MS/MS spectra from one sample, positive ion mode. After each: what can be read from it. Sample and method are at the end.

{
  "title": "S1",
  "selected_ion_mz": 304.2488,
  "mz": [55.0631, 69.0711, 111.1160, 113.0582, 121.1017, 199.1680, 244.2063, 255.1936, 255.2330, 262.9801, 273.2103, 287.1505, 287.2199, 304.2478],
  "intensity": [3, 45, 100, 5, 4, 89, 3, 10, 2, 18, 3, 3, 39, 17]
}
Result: [M+NH4]+ of C16H30O4, probably 2,2,4-Trimethyl-1,3-pentadienol diisobutyrate, CC(C)C(=O)OCC(C)(C)C(OC(=O)C(C)C)C(C)C. Class: Carboxylic acids and derivatives. Observed at 1.6 min.
Fragment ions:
111.1160: C8H15+
113.0582: C6H9O2+
199.1680: C12H23O2+
255.1936: C15H27O3+ loss of CH7NO
287.2199: C16H31O4+ loss of NH3
304.2478: C16H34NO4+ precursor
Ranked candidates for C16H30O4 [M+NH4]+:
2,2,4-Trimethyl-1,3-pentadienol diisobutyrate, CC(C)C(=O)OCC(C)(C)C(OC(=O)C(C)C)C(C)C 0.88
other 0.12

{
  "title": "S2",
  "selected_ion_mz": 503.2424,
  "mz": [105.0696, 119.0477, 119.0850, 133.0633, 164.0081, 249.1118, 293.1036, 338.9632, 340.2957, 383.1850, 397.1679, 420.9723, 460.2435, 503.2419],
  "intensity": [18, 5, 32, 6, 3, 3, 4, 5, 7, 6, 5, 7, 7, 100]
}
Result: By mass alone: 119.0850 C9H11+, 105.0696 C8H9+. Observed at 1.7 min.

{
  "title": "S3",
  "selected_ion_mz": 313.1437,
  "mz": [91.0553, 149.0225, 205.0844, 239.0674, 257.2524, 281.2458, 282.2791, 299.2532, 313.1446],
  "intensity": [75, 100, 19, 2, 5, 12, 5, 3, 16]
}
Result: Tentative composition C19H21O4+. Another ion of the same compound would help confirm this. Observed at 2.5 min.
Fragment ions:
149.0225: C8H5O3+
205.0844: C12H13O3+
313.1446: C19H21O4+ precursor

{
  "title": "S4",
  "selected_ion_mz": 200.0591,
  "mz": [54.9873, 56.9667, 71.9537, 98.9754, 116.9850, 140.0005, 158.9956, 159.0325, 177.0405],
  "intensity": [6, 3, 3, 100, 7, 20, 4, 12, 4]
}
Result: Likely calcium adduct ion: CaC7H14NO3+. Observed at 1.5 min.

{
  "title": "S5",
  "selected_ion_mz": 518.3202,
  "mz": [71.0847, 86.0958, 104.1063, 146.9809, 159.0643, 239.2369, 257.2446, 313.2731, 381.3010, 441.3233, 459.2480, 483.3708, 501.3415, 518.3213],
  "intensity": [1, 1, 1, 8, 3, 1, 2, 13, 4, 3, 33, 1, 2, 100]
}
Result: A weak lead: LPC 16:0, C24H50NO7P, [M+Na]+. Observed at 1.5 min.
Fragment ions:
146.9809: C2H5NaO4P+
159.0643: C7H11O4+
257.2446: C16H33O2+
313.2731: C19H37O3+
381.3010: C23H41O4+
459.2480: C21H41NaO7P+ loss of C3H9N
518.3213: C24H50NNaO7P+ precursor

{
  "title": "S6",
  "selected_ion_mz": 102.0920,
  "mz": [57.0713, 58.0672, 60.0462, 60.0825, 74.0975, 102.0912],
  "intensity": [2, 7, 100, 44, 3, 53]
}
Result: Tentative composition C5H12NO+. Observed at 1.3 min.

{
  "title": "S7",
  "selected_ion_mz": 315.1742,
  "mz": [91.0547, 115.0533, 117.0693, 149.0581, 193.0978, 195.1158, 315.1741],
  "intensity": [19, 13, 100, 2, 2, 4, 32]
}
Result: Tentative composition C23H23O+. Observed at 1.5 min.
Fragment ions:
91.0547: C7H7+
115.0533: C9H7+
117.0693: C9H9+
315.1741: C23H23O+ precursor

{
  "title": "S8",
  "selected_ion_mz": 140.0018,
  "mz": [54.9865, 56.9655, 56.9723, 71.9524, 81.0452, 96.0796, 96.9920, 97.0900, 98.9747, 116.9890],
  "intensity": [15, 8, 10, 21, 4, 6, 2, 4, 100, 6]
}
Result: Reads as inorganic or metal-containing ion. Observed at 2.3 min.

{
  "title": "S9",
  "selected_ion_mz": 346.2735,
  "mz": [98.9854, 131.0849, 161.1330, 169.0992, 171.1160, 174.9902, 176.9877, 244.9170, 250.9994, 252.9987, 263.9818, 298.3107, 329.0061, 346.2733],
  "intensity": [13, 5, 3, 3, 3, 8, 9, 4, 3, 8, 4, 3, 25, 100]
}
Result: Tentative composition C22H36NO2+. This scan alone may not settle the call. Observed at 1.6 min.

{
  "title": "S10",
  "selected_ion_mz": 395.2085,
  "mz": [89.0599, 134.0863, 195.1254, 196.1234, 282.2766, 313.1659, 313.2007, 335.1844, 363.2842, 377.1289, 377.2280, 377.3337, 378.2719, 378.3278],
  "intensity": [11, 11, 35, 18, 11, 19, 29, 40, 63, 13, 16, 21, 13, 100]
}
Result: Neutral losses: C2H4O2 to 335.1844. By mass alone: 89.0599 C4H9O2+. Observed at 2.3 min.

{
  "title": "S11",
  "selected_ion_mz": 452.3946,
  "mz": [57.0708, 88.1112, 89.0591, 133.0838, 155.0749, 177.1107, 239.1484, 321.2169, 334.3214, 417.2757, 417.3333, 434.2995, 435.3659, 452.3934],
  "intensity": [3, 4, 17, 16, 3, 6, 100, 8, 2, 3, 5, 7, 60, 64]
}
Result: Tentatively CCCCCCCCCCCCCCOCCOCCOCCOCCOCCO or a related isomer (C24H50O6, [M+NH4]+). Class: Organooxygen compounds. Observed at 2.4 min.
Fragment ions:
239.1484: C10H23O6+
435.3659: C24H51O6+ loss of NH3
452.3934: C24H54NO6+ precursor
Ranked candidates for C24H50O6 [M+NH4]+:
CCCCCCCCCCCCCCOCCOCCOCCOCCOCCO 0.43
CCCCCCCCCCCCC(C)OCCOCCOCCOCCOCCO (in silico) 0.05
other 0.52

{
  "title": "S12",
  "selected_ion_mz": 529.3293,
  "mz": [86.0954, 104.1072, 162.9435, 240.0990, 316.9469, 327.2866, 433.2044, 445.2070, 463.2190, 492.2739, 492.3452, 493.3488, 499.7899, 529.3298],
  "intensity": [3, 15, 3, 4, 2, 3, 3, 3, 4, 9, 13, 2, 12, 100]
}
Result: By mass alone: 104.1072 C5H14NO+, 86.0954 C5H12N+. Observed at 2.0 min.

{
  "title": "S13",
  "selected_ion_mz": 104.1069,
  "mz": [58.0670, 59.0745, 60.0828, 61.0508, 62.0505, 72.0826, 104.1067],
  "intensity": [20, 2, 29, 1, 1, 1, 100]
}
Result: Ion formula C5H14NO+; adduct and structure open. This scan alone may not settle the call. Observed at 1.7 min.

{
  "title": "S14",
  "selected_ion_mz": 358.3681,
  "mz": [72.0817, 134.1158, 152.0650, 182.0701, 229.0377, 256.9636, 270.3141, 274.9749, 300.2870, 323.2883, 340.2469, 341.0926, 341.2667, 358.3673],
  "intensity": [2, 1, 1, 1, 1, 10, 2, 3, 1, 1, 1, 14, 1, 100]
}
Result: Tentative composition C22H48NO2+. Observed at 1.7 min.

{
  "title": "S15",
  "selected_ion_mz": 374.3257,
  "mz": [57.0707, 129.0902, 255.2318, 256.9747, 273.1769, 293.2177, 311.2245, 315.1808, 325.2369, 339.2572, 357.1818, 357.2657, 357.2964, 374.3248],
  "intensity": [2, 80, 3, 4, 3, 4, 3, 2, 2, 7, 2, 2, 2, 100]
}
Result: Tentative formulas, best first: C21H44NO4+, score 0.72. Observed at 1.4 min.

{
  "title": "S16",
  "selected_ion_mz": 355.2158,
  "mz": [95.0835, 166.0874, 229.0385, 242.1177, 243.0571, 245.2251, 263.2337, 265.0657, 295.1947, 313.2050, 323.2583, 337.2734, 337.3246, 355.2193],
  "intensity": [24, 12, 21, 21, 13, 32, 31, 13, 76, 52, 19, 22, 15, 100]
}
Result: Neutral losses: C2H2O to 313.2050, C2H4O2 to 295.1947. Observed at 2.3 min.

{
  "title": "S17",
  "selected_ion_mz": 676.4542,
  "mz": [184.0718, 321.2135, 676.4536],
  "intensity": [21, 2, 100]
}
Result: Tentative composition C35H67NO9P+. This scan alone may not settle the call. Observed at 2.5 min.
Fragment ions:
184.0718: C5H15NO4P+
676.4536: C35H67NO9P+ precursor

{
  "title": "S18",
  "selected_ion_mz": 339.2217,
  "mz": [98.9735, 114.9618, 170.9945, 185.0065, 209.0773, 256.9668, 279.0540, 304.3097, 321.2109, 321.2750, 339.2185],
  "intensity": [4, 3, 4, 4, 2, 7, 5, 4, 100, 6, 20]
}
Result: Neutral losses: H2O to 321.2109. Tentative formulas, best first: C13H31N4O6+, score 0.13. Observed at 2.4 min.

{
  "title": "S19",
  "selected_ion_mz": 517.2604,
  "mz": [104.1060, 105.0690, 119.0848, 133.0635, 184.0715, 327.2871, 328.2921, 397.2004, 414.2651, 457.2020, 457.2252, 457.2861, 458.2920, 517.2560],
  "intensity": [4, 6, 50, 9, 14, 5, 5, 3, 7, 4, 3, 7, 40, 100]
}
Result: Tentative composition C21H37N6O9+. This spectrum alone may not be enough to confirm it. Observed at 1.9 min.
Fragment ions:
104.1060: C5H14NO+
105.0690: C8H9+
119.0848: C9H11+
133.0635: C9H9O+
184.0715: C7H10N3O3+
397.2004: C13H29N6O8+
457.2020: C18H29N6O8+ loss of C3H8O
457.2252: C20H33N4O8+ loss of CH4N2O
517.2560: C21H37N6O9+ precursor

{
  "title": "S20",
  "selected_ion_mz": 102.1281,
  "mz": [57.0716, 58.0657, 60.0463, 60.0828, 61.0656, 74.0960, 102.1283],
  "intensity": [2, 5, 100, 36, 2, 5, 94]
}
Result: Tentative composition C6H16N+. Some main peaks are unassigned, so the spectrum may be mixed. Observed at 2.2 min.

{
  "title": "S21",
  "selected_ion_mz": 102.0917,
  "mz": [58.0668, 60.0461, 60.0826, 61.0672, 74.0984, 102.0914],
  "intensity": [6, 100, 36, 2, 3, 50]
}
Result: Tentative composition C5H12NO+. Observed at 2.4 min.

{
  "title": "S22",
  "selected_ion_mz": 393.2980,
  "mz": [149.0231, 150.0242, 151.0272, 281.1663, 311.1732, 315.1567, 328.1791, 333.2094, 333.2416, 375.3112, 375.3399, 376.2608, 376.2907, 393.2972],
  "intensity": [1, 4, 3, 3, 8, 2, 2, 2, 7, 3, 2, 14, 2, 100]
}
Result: Ion formula C22H42NaO4+; adduct and structure open. Another ion of the same compound would help confirm this. Observed at 2.2 min.

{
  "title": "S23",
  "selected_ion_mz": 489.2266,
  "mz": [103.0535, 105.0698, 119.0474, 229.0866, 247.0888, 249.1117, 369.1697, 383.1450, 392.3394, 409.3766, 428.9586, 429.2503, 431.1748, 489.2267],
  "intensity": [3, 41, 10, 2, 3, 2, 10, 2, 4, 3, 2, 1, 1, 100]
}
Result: By mass alone: 105.0698 C8H9+, 103.0535 C8H7+. Observed at 1.5 min.

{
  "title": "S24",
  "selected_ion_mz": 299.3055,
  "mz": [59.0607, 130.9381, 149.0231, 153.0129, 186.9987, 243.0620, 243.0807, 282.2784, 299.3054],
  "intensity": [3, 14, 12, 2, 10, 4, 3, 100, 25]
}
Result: Tentative composition C18H39N2O+. Observed at 2.2 min.
Fragment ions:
282.2784: C18H36NO+ loss of NH3
299.3054: C18H39N2O+ precursor
Ranked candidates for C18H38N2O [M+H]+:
N-(2-aminoethyl)hexadecanamide, CCCCCCCCCCCCCCCC(=O)NCCN 0.25
CCCCCCCCCCCCCCC(=O)NCCCN (in silico) 0.07
other 0.68

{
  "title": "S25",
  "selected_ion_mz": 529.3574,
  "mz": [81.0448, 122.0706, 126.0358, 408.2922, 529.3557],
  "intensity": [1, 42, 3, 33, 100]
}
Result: C30H49N4O2S+; most likely C30H49N4O2S as [M]+. No structure assigned. Class: Diazines. Observed at 2.3 min.
Fragment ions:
122.0706: C6H8N3+
126.0358: C6H8NS+
408.2922: C24H42NO2S+
529.3557: C30H49N4O2S+ precursor
Ranked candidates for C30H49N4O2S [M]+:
CCCCCCCCC=CCCCCCCCC(=O)OCCc1sc[n+](Cc2cnc(C)nc2N)c1C (in silico) 0.14
other 0.86

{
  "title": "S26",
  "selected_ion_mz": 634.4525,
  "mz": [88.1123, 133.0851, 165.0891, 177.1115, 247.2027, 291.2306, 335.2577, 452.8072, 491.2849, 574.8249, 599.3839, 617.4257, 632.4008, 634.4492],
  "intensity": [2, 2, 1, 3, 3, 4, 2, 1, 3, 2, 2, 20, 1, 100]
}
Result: [M+NH4]+ of C33H60O10; best candidate, uncertain: Nonoxynol-9, CCCCCCCCCc1ccc(OCCOCCOCCOCCOCCOCCOCCOCCOCCO)cc1. Class: Phenol ethers. Observed at 1.3 min.
Fragment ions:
133.0851: C6H13O3+
165.0891: C10H13O2+
177.1115: C8H17O4+
247.2027: C17H27O+
291.2306: C19H31O2+
335.2577: C21H35O3+
491.2849: C24H43O10+
617.4257: C33H61O10+ loss of NH3
634.4492: C33H64NO10+ precursor
Ranked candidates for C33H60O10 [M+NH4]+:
Nonoxynol-9, CCCCCCCCCc1ccc(OCCOCCOCCOCCOCCOCCOCCOCCOCCO)cc1 0.62
CCC(C)CCC(CC)c1ccc(OCCOCCOCCOCCOCCOCCOCCOCCOCCO)cc1 0.07
CCC(C)CC(C)(CC)c1ccc(OCCOCCOCCOCCOCCOCCOCCOCCOCCO)cc1 0.06
CCCCCCC(C)(C)c1ccc(OCCOCCOCCOCCOCCOCCOCCOCCOCCO)cc1 0.04
other 0.21

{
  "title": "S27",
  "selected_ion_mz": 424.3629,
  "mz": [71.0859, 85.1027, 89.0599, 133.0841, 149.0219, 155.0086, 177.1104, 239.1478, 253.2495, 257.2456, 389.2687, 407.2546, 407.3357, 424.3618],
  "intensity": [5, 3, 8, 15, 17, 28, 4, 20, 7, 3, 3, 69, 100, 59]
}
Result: Likely Laureth-5, CCCCCCCCCCCCOCCOCCOCCOCCOCCO or a close isomer (C22H46O6, [M+NH4]+). Observed at 1.8 min.

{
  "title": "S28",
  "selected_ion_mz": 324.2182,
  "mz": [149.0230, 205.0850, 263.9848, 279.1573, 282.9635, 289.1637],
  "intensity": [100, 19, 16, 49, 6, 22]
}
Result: Tentative formulas, best first: C18H30NO4+, score 0.21. Observed at 2.4 min.

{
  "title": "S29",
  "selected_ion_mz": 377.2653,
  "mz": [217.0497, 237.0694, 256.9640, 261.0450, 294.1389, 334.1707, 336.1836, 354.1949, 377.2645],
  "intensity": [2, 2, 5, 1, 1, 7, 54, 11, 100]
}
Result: Tentative composition C21H38NaO4+. Another ion of the same compound would help confirm this. Observed at 2.5 min.

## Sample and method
Organism or sample type: Homo sapiens
Sample: strain: Huh7 Lok cell line; time: 24 h; treatment: oleic acid; material: cells; method: QTOF positive mode; dose: 200 uM; medium: delipidated serum DMEM; genotype: non-target control
Data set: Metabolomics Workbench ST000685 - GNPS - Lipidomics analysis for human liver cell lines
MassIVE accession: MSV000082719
